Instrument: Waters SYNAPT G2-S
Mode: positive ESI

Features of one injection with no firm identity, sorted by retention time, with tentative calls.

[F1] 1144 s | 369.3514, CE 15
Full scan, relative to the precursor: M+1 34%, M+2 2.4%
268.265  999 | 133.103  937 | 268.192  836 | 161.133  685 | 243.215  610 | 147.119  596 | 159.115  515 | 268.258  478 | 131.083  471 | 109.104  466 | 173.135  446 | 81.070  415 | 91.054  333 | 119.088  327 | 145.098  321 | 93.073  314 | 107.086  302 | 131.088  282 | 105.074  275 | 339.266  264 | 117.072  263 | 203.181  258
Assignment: Ion formula probably C27H45+. The call may need more than this one scan. Much of the strong signal is not assigned to this ion.

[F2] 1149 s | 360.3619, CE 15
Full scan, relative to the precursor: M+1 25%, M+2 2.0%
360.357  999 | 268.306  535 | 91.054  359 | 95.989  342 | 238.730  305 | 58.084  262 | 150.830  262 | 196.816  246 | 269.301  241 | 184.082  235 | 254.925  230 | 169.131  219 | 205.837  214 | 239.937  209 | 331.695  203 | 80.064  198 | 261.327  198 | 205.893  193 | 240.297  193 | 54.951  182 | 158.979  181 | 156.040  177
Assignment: Composition C25H46N+; not identified further. This scan alone may not settle the call. Much of the strong signal is not assigned to this ion.

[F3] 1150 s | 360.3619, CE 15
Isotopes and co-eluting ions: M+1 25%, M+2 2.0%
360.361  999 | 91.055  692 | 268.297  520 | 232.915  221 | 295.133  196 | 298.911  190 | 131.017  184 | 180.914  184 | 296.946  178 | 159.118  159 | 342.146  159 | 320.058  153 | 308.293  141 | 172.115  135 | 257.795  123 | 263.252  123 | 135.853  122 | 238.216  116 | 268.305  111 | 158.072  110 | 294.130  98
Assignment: [M]+ of C25H46N; a weak lead is Cetalkonium, CCCCCCCCCCCCCCCC[N+](C)(C)Cc1ccccc1 or something close to it.

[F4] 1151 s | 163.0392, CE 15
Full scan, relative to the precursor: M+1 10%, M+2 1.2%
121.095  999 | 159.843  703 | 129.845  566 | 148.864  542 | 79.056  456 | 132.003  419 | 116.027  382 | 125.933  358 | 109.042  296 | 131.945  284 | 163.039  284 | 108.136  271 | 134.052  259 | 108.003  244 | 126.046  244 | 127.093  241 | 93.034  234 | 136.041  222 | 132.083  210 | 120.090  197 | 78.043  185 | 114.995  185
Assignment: Ion formula probably C9H7O3+. This scan alone may not settle the call. Much of the strong signal is not assigned to this ion.

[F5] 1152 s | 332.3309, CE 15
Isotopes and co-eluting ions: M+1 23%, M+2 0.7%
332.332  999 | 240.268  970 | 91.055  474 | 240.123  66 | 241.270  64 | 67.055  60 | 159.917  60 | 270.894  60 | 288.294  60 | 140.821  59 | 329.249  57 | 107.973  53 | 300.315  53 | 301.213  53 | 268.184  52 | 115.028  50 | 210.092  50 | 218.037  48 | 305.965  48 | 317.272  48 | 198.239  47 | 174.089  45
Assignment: [M]+ of C23H42N; a weak lead is Benzyl-dimethyl-tetradecylammonium, CCCCCCCCCCCCCC[N+](C)(C)Cc1ccccc1 or something close to it. Class: Benzene and substituted derivatives.
Possible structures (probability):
0.60 Benzyl-dimethyl-tetradecylammonium, CCCCCCCCCCCCCC[N+](C)(C)Cc1ccccc1 as [M]+
0.08 N-benzylhexadecan-1-amine, CCCCCCCCCCCCCCCCNCc1ccccc1 as [M+H]+
0.05 Piptamine(antibiotic), CCCCCCCCCCCCCCCN(C)Cc1ccccc1 as [M+H]+
0.27 other
Peaks:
67.055 C5H7+
91.055 C7H7+
240.268 C16H34N+ (C7H8 lost)
332.332 precursor

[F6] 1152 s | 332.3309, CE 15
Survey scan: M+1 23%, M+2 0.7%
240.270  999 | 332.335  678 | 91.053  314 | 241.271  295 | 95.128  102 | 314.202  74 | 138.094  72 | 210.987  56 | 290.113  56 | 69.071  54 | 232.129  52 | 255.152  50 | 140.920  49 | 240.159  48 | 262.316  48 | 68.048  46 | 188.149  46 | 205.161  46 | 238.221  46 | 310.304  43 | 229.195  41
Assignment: [M]+ of C23H42N; a weak lead is Benzyl-dimethyl-tetradecylammonium, CCCCCCCCCCCCCC[N+](C)(C)Cc1ccccc1 or something close to it. Class: Benzene and substituted derivatives. This scan alone may not settle the call.
Possible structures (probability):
0.56 Benzyl-dimethyl-tetradecylammonium, CCCCCCCCCCCCCC[N+](C)(C)Cc1ccccc1 as [M]+
0.07 N-benzylhexadecan-1-amine, CCCCCCCCCCCCCCCCNCc1ccccc1 as [M+H]+
0.04 Piptamine(antibiotic), CCCCCCCCCCCCCCCN(C)Cc1ccccc1 as [M+H]+
0.33 other
Peaks:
68.048 C4H6N+
69.071 C5H9+
91.053 C7H7+
240.270 C16H34N+ (C7H8 lost)

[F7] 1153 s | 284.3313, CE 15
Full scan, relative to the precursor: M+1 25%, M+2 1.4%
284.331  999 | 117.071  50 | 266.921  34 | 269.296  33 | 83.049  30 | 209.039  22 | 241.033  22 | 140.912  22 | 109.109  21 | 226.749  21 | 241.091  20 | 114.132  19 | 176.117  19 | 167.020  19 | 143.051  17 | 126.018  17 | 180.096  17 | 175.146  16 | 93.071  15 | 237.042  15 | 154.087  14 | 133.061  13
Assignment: Unknown.

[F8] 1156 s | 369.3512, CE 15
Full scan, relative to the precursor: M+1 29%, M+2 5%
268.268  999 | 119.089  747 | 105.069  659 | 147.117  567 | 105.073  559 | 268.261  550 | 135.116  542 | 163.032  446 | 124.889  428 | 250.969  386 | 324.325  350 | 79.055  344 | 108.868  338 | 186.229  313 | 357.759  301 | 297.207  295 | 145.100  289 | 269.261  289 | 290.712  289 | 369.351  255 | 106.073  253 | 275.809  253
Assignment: Ion formula probably C27H45+. The call may need more than this one scan. Much of the strong signal is not assigned to this ion.

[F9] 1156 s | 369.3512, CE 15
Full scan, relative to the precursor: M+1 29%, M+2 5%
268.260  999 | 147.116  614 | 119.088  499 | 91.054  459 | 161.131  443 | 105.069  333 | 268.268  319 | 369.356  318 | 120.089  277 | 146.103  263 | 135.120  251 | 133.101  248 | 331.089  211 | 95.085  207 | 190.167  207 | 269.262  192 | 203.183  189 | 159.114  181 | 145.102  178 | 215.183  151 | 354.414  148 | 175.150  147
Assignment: Ion formula probably C27H45+. Much of the strong signal is not assigned to this ion.

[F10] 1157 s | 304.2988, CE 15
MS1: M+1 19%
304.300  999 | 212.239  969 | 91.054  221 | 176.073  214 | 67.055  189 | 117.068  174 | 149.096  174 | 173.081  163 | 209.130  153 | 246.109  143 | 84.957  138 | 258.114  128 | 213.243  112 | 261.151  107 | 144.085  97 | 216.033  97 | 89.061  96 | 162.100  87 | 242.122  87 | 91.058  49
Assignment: Composition C21H38N+; not identified further. Much of the strong signal is not assigned to this ion.

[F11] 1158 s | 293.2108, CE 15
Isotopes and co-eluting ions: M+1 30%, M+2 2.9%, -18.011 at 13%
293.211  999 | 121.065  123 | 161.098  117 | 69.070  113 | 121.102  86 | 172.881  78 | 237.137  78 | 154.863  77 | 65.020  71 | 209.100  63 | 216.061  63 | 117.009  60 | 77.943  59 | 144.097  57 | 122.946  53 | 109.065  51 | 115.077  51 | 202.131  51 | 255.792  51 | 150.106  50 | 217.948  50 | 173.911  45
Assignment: Small ions: 121.102 C9H13+, 69.070 C5H9+.

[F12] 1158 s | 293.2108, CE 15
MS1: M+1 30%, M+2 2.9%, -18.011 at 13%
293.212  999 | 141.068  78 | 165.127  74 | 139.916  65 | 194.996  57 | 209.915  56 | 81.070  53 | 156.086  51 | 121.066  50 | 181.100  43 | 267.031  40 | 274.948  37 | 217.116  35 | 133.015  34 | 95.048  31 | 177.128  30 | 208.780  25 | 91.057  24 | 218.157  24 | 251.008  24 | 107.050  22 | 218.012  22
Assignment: Ion formula probably C18H29O3+. The call may need more than this one scan.

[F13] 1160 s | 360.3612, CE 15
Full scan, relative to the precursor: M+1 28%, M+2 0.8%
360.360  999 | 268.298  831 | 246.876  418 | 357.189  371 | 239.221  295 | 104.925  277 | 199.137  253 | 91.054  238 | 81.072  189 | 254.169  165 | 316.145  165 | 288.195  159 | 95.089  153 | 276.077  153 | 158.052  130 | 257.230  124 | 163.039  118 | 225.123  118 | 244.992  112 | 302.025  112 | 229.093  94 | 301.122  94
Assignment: [M]+ of C25H46N; a weak lead is Cetalkonium, CCCCCCCCCCCCCCCC[N+](C)(C)Cc1ccccc1 or something close to it. Much of the strong signal is not assigned to this ion.

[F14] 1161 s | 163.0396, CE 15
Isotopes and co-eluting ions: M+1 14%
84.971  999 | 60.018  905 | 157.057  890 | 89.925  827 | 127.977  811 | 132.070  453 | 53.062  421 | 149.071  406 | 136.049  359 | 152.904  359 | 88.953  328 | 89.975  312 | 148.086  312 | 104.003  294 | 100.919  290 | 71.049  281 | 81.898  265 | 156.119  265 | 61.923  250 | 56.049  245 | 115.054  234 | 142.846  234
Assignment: Ion formula probably C9H7O3+. This scan alone may not settle the call. Much of the strong signal is not assigned to this ion.

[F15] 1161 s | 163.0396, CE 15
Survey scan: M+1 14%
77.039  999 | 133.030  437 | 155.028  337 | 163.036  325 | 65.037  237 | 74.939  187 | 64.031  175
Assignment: Ion formula probably C9H7O3+. This scan alone may not settle the call.
Possible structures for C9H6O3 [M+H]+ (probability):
0.10 3-hydroxycumarine, O=c1oc2ccccc2cc1O
0.90 other
Peaks:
65.037 C5H5+ (C4H2O3 lost)
77.039 C6H5+ (C3H2O3 lost)
133.030 C8H5O2+ (CH2O lost)

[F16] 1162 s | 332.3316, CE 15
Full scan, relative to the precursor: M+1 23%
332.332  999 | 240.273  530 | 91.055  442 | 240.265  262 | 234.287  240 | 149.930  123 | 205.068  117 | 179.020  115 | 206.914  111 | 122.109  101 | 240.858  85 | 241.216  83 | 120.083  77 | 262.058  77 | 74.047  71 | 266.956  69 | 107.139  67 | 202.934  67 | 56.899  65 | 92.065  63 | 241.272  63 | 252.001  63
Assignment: Ion formula probably C23H42N+.

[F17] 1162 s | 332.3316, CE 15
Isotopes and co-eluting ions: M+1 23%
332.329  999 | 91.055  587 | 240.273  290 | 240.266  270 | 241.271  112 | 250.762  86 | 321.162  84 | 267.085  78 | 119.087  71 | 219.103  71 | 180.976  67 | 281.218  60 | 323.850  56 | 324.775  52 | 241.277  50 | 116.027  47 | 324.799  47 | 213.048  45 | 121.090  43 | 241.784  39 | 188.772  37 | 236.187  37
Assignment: [M]+ of C23H42N; a weak lead is Benzyl-dimethyl-tetradecylammonium, CCCCCCCCCCCCCC[N+](C)(C)Cc1ccccc1 or something close to it.
Possible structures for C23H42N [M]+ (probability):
0.56 Benzyl-dimethyl-tetradecylammonium, CCCCCCCCCCCCCC[N+](C)(C)Cc1ccccc1
0.44 other
Peaks:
91.055 C7H7+
119.087 C9H11+
240.266 C16H34N+ (C7H8 lost)
332.329 precursor

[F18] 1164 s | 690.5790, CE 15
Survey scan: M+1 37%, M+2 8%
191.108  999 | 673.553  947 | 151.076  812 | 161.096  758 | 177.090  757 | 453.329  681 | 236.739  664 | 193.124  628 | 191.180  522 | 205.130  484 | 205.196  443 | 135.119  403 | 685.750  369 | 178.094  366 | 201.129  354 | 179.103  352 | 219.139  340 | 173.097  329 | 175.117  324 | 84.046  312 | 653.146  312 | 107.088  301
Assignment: Mass differences fit NH3 to 673.553. Small ions: 84.046 C4H6NO+. Commonly read as 84.046 (glutamate or glutamine fragment), though other structures fit.

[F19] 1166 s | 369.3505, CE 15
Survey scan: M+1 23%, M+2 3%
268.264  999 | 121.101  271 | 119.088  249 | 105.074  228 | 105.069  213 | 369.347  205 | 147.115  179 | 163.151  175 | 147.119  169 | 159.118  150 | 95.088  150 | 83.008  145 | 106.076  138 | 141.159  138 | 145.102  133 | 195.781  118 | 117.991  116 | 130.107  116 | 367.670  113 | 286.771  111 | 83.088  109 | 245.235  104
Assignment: Ion formula probably C27H45+. The call may need more than this one scan. Much of the strong signal is not assigned to this ion.

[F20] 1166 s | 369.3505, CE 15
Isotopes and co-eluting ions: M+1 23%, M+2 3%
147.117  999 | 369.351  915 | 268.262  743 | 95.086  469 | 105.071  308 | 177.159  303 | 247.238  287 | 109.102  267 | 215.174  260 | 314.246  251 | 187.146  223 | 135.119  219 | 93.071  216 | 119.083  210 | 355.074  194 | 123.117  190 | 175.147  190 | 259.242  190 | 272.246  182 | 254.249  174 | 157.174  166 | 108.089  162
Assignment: Ion formula probably C27H45+.
Peaks:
93.071 C7H9+
95.086 C7H11+
105.071 C8H9+
109.102 C8H13+
119.083 C9H11+
123.117 C9H15+
147.117 C11H15+
175.147 C13H19+
187.146 C14H19+
247.238 C18H31+
259.242 C19H31+
369.351 precursor

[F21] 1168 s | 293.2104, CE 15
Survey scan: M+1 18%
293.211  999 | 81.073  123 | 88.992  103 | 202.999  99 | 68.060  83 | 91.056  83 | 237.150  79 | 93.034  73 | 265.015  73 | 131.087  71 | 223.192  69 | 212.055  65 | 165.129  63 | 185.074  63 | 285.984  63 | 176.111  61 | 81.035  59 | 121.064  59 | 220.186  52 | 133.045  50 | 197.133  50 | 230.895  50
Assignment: Ion formula probably C18H29O3+. The call may need more than this one scan.

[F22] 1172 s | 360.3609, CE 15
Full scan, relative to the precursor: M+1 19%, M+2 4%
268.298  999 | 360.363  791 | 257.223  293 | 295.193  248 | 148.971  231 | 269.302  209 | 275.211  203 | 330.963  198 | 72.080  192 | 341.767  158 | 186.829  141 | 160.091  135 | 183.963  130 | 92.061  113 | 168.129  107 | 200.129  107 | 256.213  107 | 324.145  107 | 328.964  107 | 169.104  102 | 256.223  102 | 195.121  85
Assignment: [M]+ of C25H46N; a weak lead is Cetalkonium, CCCCCCCCCCCCCCCC[N+](C)(C)Cc1ccccc1 or something close to it. Much of the strong signal is not assigned to this ion.
